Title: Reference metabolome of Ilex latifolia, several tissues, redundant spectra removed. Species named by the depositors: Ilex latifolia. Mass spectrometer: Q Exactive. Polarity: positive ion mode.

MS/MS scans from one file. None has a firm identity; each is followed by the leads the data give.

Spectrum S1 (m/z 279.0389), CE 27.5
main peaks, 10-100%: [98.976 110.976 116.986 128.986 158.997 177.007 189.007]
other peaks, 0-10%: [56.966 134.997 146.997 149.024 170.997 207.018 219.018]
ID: Probably not a sample metabolite as such: calcium adduct ion, CaC8H15O8+. Estimated probability 0.93.

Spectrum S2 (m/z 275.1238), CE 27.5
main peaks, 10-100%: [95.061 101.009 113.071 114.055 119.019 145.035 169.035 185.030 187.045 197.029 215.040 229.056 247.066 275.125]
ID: Losses from the precursor: C6H10O5 to 113.071, C6H12O6 to 95.061. Fragments with one fitting formula: 114.055 C5H8NO2+, 113.071 C5H9N2O+, 95.061 C5H7N2+.

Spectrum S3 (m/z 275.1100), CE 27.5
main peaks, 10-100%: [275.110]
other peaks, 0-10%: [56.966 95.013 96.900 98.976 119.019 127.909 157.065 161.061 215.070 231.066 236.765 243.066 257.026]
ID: Fragments with one fitting formula: 157.065 C11H9O+, 95.013 C5H3O2+.
